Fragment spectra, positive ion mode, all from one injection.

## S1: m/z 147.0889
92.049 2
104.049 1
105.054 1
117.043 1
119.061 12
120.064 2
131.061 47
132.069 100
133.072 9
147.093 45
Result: [M+H]+ of C9H10N2; best candidate, uncertain: 2-Ethylbenzimidazole, CCc1nc2ccccc2[nH]1. Confidence 0.64. tR 8.3 min.
Assigned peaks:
- 119.061 C7H7N2+
- 147.093 precursor
Candidates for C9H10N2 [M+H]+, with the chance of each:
- 2-Ethylbenzimidazole, CCc1nc2ccccc2[nH]1, p=0.64
- something else, p=0.36

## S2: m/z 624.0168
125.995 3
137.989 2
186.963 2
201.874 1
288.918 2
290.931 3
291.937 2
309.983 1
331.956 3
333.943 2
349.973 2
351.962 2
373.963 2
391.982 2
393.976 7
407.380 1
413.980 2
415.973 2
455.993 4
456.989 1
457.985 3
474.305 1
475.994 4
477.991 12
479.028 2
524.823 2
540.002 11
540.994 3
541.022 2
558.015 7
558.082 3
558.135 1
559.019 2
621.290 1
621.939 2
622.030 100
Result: Reads as inorganic or metal-containing ion. A better scan would help confirm this. Confidence 0.65. tR 6.9 min.

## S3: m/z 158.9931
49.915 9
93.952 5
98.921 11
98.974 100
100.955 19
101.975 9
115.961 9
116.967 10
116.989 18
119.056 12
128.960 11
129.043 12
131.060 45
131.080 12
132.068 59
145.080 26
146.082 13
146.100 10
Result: Reads as inorganic or metal-containing ion. A better scan would help confirm this. Confidence 0.67. tR 10.8 min.

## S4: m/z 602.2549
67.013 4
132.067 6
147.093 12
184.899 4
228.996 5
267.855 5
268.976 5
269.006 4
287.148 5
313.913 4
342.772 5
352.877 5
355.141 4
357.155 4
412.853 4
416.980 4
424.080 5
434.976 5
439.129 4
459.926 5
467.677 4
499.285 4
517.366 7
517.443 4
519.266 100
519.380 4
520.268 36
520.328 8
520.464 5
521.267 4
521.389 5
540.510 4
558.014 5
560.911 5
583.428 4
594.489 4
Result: Ranked ion formulas (unconfirmed): C24H45NO14P+, score 0.10. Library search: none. tR 10.1 min.

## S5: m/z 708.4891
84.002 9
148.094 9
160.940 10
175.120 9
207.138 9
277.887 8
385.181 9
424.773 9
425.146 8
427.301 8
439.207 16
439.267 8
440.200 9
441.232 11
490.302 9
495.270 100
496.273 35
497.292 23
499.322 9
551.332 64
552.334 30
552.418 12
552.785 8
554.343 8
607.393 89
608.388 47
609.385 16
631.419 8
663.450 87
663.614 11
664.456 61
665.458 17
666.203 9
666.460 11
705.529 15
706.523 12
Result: Ranked ion formulas (unconfirmed): C36H70NO12+, score 0.08. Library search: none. tR 9.6 min.

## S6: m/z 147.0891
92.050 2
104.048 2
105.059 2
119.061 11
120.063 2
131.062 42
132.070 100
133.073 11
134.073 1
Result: [M+H]+ of C9H10N2; best candidate, uncertain: 2-Ethylbenzimidazole, CCc1nc2ccccc2[nH]1. Confidence 0.64. tR 10.3 min.
Assigned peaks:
- 119.061 C7H7N2+
Candidates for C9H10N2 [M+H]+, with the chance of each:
- 2-Ethylbenzimidazole, CCc1nc2ccccc2[nH]1, p=0.64
- something else, p=0.36

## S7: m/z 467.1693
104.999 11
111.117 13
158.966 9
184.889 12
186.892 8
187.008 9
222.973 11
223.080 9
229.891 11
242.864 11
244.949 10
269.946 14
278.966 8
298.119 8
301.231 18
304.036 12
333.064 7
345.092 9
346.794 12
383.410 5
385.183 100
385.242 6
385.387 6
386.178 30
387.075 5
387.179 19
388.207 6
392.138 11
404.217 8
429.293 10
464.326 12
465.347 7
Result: Mass differences fit C2H5NO2 to 392.138. Low-mass fragments fit 111.117 C8H15+. No confident formula. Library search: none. tR 9.7 min.

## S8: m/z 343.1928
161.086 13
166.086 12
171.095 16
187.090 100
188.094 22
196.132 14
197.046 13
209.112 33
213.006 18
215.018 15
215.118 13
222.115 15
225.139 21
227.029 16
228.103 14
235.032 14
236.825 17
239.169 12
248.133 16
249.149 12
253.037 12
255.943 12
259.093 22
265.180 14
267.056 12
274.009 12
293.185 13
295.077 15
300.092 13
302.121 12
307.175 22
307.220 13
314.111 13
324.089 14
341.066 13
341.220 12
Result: Mass differences fit HCl to 307.220, 2 H2O to 307.175. No confident formula. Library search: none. tR 6.6 min.

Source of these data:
Acquired on: impact
Run details: method: injection 5 uL; extract: aerosol headspace collection; material: sea spray aerosol
Project: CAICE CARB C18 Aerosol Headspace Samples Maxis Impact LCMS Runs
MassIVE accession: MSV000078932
